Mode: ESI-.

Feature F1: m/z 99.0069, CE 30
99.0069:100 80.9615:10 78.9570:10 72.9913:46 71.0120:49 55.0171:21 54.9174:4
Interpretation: Losses from the precursor: CO to 71.0120, CO2 to 55.0171. Elutes at 5.9 min.

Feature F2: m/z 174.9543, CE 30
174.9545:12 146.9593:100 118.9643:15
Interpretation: Likely calcium adduct ion: CaC3H3O6-. (p = 0.89). Elutes at 5.9 min.

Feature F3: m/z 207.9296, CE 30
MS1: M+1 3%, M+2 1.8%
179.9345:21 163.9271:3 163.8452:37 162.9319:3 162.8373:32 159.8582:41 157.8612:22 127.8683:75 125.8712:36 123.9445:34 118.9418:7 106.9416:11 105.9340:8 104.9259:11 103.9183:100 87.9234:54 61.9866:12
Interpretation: Reads as inorganic or metal-containing ion. (p = 0.80). Elutes at 5.9 min.

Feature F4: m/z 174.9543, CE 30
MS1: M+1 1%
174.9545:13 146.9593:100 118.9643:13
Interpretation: Likely calcium adduct ion: CaC3H3O6-. (p = 0.89). Elutes at 5.8 min.

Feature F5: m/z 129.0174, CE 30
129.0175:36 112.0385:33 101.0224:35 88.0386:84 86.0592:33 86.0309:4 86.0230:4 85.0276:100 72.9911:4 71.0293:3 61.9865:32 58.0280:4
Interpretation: Losses from the precursor: CO to 101.0224, CO2 to 85.0276. The spectrum may be mixed. Elutes at 5.9 min.

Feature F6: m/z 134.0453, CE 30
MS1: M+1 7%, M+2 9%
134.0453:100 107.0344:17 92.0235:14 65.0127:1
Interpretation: Ion formula C4H8NO4-; adduct and structure open. This scan alone may not settle the call. (p = 0.96). Elutes at 5.9 min.
Assigned peaks: m/z 134.0453 C4H8NO4- precursor; m/z 107.0344 C3H7O4- (loss of HCN)

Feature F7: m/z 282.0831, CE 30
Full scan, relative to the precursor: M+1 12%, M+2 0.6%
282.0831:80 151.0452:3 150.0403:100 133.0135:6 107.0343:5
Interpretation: Tentatively Guanosine, Nc1nc2c(ncn2C2OC(CO)C(O)C2O)c(=O)[nH]1 (C10H13N5O5, [M-H]-). Class: Purine nucleosides. (p = 0.55). Elutes at 5.9 min.
Assigned peaks: m/z 282.0831 C10H12N5O5- precursor; m/z 133.0135 C4H5O5- (loss of C6H7N5); m/z 107.0343 C3H7O4- (loss of C7H5N5O)
Chance of each structure for C10H13N5O5 [M-H]-: 0.55 Guanosine, Nc1nc2c(ncn2C2OC(CO)C(O)C2O)c(=O)[nH]1; 0.06 Crotonoside, Nc1nc(O)nc2c1ncn2C1OC(CO)C(O)C1O; 0.39 none of these

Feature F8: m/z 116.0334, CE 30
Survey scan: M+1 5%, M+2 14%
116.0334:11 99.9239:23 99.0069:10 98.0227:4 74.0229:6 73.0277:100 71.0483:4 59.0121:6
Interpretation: Losses from the precursor: NH3 to 99.0069, HNCO to 73.0277. Elutes at 5.9 min.

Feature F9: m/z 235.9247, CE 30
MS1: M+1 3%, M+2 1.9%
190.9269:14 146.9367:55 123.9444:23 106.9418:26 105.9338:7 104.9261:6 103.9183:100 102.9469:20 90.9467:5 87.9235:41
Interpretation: Reads as inorganic or metal-containing ion. (p = 0.80). Elutes at 5.9 min.

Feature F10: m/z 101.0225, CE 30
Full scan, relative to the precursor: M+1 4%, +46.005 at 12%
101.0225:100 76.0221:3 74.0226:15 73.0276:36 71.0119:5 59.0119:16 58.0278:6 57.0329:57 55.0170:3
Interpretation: Losses from the precursor: CO to 73.0276, C2H2O to 59.0119, CO2 to 57.0329. Elutes at 5.9 min.

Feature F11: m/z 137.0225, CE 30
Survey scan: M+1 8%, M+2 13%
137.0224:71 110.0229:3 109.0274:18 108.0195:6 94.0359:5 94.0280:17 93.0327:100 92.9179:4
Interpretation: Losses from the precursor: CO to 109.0274, CO2 to 93.0327. Elutes at 5.9 min.

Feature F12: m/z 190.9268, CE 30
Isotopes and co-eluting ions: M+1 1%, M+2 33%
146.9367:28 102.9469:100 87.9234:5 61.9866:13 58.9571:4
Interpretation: Reads as inorganic or metal-containing ion. (p = 0.80). Elutes at 5.8 min.

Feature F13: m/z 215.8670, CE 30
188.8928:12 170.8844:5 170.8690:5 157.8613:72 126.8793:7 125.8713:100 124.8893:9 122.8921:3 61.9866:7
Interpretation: Reads as inorganic or metal-containing ion. (p = 0.80). Elutes at 5.8 min.

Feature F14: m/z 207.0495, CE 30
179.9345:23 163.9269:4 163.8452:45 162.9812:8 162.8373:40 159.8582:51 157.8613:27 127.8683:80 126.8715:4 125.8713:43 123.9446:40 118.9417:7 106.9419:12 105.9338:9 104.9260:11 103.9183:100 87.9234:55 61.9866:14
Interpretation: Reads as inorganic or metal-containing ion. (p = 0.80) The spectrum may be mixed. Elutes at 5.9 min.

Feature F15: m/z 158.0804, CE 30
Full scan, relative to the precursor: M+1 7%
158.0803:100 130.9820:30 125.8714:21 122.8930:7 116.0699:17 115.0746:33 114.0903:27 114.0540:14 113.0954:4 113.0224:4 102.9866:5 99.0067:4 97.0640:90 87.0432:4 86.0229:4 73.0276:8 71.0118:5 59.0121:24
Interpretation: Losses from the precursor: C2H2O to 116.0699, HNCO to 115.0746, CO2 to 114.0903. Elutes at 5.9 min.

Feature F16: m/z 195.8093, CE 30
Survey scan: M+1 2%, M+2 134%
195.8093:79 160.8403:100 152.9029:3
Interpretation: Reads as inorganic or metal-containing ion. (p = 0.80). Elutes at 5.9 min.

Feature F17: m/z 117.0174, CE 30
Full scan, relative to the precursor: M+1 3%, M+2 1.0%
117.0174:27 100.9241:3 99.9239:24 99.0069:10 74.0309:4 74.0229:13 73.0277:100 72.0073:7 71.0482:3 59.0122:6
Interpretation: Reads as inorganic or metal-containing ion. This scan alone may not settle the call. (p = 0.78). Elutes at 5.8 min.

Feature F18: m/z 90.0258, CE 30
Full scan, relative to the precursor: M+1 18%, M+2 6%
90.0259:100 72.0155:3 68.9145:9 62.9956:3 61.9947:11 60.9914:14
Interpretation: Losses from the precursor: H2O to 72.0155, C2H4 to 61.9947. Elutes at 5.8 min.

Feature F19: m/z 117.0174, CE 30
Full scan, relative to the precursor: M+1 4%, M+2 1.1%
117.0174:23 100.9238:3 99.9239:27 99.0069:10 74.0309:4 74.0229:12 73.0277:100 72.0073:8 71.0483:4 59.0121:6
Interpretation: Losses from the precursor: H2O to 99.0069, CO2 to 73.0277. Elutes at 5.9 min.

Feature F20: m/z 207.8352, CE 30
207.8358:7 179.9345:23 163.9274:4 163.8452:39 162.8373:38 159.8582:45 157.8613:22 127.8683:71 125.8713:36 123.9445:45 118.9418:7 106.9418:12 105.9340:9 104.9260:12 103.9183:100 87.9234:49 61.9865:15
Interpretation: Reads as inorganic or metal-containing ion. (p = 0.80) The spectrum may be mixed. Elutes at 5.9 min.

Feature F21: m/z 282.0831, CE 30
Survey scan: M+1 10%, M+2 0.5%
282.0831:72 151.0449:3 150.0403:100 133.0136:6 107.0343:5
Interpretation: Tentatively Guanosine, Nc1nc2c(ncn2C2OC(CO)C(O)C2O)c(=O)[nH]1 (C10H13N5O5, [M-H]-). Class: Purine nucleosides. (p = 0.55). Elutes at 5.8 min.
Assigned peaks: m/z 282.0831 C10H12N5O5- precursor; m/z 107.0343 C3H7O4- (loss of C7H5N5O)
Chance of each structure for C10H13N5O5 [M-H]-: 0.55 Guanosine, Nc1nc2c(ncn2C2OC(CO)C(O)C2O)c(=O)[nH]1; 0.06 Crotonoside, Nc1nc(O)nc2c1ncn2C1OC(CO)C(O)C1O; 0.39 none of these

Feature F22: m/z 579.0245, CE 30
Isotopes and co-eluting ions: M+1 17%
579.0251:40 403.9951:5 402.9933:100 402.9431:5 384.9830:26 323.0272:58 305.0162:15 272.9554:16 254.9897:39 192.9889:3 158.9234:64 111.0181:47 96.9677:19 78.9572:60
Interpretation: Ion formula C15H21N2O18P2-; adduct and structure open. Elutes at 5.9 min.

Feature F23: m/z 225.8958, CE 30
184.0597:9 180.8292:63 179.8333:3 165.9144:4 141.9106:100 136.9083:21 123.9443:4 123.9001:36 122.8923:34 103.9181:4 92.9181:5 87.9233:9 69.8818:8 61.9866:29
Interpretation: Reads as inorganic or metal-containing ion. (p = 0.80). Elutes at 5.8 min.

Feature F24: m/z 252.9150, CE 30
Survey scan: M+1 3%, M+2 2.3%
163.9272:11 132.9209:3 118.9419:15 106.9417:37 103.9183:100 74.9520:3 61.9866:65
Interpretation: Reads as inorganic or metal-containing ion. (p = 0.80). Elutes at 5.9 min.

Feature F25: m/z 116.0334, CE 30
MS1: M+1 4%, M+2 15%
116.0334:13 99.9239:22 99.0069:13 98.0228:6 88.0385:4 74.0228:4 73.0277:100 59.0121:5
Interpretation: Losses from the precursor: NH3 to 99.0069, HNCO to 73.0277. Elutes at 5.8 min.

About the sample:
Organism or sample type: Homo sapiens
Study design: Human colorectal cancer RKO cells stably expressing negative control or SIRT3-targeting shRNA were compared by untargeted metabolomics. Cells were treated with nicotinamide and deprived of pyruvate for 72 h to study how SIRT3 affects cell metabolism.
Time: 72 h pyruvate deprivation
Genotype: wild type (negative control shRNA)
Strain: RKO
Material: colorectal cancer cells
Treatment: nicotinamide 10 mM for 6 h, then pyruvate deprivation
Method: negative mode, HSS T3 reversed phase
Data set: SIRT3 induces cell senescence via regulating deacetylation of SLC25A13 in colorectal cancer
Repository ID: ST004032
